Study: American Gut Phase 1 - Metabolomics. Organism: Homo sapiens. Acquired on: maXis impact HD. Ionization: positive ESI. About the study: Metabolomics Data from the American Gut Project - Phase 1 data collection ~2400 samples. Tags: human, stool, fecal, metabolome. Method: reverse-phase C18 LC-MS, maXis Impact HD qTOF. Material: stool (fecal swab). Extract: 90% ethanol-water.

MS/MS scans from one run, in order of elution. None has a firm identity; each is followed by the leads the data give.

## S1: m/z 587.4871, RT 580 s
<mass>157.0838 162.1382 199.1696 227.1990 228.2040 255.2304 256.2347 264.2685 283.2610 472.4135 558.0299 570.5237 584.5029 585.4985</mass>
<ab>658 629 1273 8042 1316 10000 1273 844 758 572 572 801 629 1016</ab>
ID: Tentative composition C34H67O7+. This scan alone may not settle the call. (p = 0.80).
Assigned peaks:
  199.1696 = C12H23O2+
  227.1990 = C14H27O2+
  255.2304 = C16H31O2+
  283.2610 = C18H35O2+

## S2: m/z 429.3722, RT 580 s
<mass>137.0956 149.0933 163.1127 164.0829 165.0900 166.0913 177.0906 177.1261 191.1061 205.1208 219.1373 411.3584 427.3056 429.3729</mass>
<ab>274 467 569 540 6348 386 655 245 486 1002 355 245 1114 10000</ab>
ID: Likely formula C29H48O2 ([M+H]+, ion C29H49O2+). Likely class: Prenol lipids. (p = 0.72).
Assigned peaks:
  137.0956 = C9H13O+
  165.0900 = C10H13O2+
  177.0906 = C11H13O2+
  191.1061 = C12H15O2+
  205.1208 = C13H17O2+
  219.1373 = C14H19O2+
  429.3729 = C29H49O2+ precursor
Chance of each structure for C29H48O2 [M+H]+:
  C=C(C)CCCC(C)CCCC(C)CCCC1(C)CCc2c(C)c(O)c(C)c(C)c2O1 (0.30)
  C=C(C)C(CCC(C)CCCC(C)C)CCC1(C)CCc2c(C)c(O)c(C)c(C)c2O1 (0.03)
  other (0.67)

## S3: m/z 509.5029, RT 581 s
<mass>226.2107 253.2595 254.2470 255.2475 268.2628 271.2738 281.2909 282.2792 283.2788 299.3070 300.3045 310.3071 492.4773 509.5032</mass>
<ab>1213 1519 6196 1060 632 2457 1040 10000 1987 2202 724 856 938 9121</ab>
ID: [M+H]+ of C32H64N2O2; probably N-[2-(tetradecanoylamino)ethyl]hexadecanamide, CCCCCCCCCCCCCCCC(=O)NCCNC(=O)CCCCCCCCCCCCC or a near isomer. Likely class: Fatty Acyls. (p = 0.75).
Assigned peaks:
  254.2470 = C16H32NO+
  268.2628 = C17H34NO+
  271.2738 = C16H35N2O+
  282.2792 = C18H36NO+
  299.3070 = C18H39N2O+
  310.3071 = C20H40NO+
  492.4773 = C32H62NO2+ (NH3 lost)
  509.5032 = C32H65N2O2+ precursor
Chance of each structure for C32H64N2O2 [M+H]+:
  N-[2-(tetradecanoylamino)ethyl]hexadecanamide, CCCCCCCCCCCCCCCC(=O)NCCNC(=O)CCCCCCCCCCCCC (0.75)
  other (0.25)

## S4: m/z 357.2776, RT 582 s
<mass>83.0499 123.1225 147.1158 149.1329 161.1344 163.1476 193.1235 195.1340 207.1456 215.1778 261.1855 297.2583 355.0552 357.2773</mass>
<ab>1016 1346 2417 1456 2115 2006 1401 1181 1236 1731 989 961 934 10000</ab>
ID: Ion formula C24H37O2+; adduct and structure open.

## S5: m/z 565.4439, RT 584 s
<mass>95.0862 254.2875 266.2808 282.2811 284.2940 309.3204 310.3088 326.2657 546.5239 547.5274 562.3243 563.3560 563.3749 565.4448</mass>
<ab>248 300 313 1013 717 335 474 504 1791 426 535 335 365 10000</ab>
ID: Tentative composition C32H62NaO6+. Another ion of the same compound would help confirm this.

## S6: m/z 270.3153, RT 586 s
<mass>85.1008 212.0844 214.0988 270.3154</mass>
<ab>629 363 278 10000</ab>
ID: Ion formula C18H40N+; adduct and structure open.

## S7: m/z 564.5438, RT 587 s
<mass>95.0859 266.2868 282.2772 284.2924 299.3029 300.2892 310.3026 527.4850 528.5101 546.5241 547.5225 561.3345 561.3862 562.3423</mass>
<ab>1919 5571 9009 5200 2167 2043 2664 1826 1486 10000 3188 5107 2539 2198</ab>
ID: Low-mass fragments fit 95.0859 C7H11+.

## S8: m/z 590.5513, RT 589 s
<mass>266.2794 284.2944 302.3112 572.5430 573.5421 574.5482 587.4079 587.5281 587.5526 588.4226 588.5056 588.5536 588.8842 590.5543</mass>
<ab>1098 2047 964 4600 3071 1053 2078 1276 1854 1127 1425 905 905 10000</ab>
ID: Probably Cer 38:3;O2, C38H71NO3, as [M+H]+.

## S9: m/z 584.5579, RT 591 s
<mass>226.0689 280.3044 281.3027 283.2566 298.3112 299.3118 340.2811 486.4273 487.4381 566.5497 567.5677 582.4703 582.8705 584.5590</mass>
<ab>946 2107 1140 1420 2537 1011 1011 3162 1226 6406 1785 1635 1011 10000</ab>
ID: Tentatively the lipid Cer 36:0;O3 (C36H73NO4, [M+H]+).

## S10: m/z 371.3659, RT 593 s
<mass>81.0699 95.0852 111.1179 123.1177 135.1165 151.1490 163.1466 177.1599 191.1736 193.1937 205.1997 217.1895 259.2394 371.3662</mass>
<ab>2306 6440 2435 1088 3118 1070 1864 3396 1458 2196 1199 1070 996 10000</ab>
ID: Ion formula C27H47+; adduct and structure open. This scan alone may not settle the call. (p = 0.95).
Assigned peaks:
  81.0699 = C6H9+
  95.0852 = C7H11+
  123.1177 = C9H15+
  135.1165 = C10H15+
  151.1490 = C11H19+
  163.1466 = C12H19+
  193.1937 = C14H25+
  259.2394 = C19H31+
  371.3662 = C27H47+ precursor

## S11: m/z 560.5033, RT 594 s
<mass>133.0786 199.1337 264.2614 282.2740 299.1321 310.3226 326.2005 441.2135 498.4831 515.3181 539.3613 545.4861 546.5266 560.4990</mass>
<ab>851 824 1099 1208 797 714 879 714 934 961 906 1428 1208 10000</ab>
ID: Tentative composition C36H66NO3+.

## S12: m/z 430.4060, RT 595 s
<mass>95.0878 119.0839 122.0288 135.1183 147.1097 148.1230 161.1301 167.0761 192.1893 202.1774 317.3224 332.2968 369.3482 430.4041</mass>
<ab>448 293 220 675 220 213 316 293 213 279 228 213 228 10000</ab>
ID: Tentative composition C29H52NO+. This scan alone may not settle the call.

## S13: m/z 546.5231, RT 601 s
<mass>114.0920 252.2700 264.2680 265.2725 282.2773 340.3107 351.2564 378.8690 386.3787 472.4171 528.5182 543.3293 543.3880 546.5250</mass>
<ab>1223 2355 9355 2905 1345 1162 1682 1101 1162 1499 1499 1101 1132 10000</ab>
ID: Ion formula C36H68NO2+; adduct and structure open.

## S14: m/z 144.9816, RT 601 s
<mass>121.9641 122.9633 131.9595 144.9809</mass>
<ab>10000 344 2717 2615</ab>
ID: Reads as inorganic or metal-containing ion. (p = 0.80)

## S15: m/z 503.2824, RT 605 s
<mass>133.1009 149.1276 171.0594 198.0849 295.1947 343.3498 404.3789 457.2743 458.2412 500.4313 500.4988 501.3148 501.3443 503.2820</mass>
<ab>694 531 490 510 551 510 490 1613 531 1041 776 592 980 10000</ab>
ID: Mass differences fit CH2O2 to 457.2743. Low-mass fragments fit 133.1009 C10H13+.

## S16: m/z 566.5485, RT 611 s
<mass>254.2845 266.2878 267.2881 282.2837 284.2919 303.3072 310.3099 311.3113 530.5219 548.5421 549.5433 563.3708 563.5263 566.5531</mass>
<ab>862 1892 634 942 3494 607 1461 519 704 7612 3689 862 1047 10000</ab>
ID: Likely formula C36H71NO3 ([M+H]+, ion C36H72NO3+). This scan alone may not settle the call. (p = 0.92).
Assigned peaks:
  254.2845 = C17H36N+
  284.2919 = C18H38NO+
  310.3099 = C20H40NO+
  548.5421 = C36H70NO2+ (H2O lost)
  566.5531 = C36H72NO3+ precursor

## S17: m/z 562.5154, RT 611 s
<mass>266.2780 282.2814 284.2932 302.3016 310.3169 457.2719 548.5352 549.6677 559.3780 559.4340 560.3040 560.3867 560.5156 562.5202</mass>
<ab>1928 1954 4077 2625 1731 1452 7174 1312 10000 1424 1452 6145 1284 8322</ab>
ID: Tentative composition C36H68NO3+. This scan alone may not settle the call.

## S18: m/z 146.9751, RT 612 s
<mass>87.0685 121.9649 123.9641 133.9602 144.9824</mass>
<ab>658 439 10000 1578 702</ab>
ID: Reads as inorganic or metal-containing ion. (p = 0.80)

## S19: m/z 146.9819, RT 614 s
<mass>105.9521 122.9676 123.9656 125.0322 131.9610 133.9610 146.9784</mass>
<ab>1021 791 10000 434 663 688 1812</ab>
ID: Reads as inorganic or metal-containing ion. (p = 0.80)

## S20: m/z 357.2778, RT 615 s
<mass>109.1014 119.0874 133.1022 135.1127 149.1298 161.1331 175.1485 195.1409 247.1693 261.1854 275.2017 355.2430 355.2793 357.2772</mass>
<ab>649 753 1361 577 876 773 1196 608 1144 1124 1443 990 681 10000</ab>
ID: Ion formula C24H37O2+; adduct and structure open.

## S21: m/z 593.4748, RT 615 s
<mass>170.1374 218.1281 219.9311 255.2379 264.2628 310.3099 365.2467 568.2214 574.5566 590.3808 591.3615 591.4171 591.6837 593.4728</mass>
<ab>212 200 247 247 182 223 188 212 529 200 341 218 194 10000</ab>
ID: Tentative composition C36H65O6+. This scan alone may not settle the call.

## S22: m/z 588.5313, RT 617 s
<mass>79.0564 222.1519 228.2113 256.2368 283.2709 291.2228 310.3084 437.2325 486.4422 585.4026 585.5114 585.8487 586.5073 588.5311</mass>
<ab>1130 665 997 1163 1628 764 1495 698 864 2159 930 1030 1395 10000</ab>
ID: Ion formula C36H71NNaO3+; adduct and structure open. Another ion of the same compound would help confirm this.

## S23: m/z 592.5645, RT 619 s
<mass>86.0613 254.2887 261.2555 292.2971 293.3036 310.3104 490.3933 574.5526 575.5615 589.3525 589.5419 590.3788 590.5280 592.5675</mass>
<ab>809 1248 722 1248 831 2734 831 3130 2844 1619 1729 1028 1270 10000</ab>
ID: Likely formula C38H73NO3 ([M+H]+, ion C38H74NO3+).

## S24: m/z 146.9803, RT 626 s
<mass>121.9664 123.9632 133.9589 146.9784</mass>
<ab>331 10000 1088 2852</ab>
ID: Reads as inorganic or metal-containing ion. (p = 0.80)

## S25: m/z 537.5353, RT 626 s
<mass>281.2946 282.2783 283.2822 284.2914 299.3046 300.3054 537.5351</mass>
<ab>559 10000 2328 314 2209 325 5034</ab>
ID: [M+H]+ of C34H68N2O2; a weak lead is N-[2-(hexadecanoylamino)ethyl]hexadecanamide, CCCCCCCCCCCCCCCC(=O)NCCNC(=O)CCCCCCCCCCCCCCC or something close to it. Likely class: Fatty Acyls. (p = 0.67).
Assigned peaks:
  281.2946 = C18H37N2+
  282.2783 = C18H36NO+
  299.3046 = C18H39N2O+
  537.5351 = C34H69N2O2+ precursor
Chance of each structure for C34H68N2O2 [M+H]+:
  N-[2-(hexadecanoylamino)ethyl]hexadecanamide, CCCCCCCCCCCCCCCC(=O)NCCNC(=O)CCCCCCCCCCCCCCC (0.67)
  other (0.33)

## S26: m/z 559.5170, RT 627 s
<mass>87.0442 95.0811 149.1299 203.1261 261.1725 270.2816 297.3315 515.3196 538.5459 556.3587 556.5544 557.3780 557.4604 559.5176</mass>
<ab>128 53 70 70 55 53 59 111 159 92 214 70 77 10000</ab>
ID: Ion formula C34H68N2NaO2+; adduct and structure open. Another ion of the same compound would help confirm this.

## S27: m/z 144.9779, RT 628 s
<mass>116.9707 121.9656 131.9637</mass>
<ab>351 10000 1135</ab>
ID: Reads as inorganic or metal-containing ion. This scan alone may not settle the call. (p = 0.55)
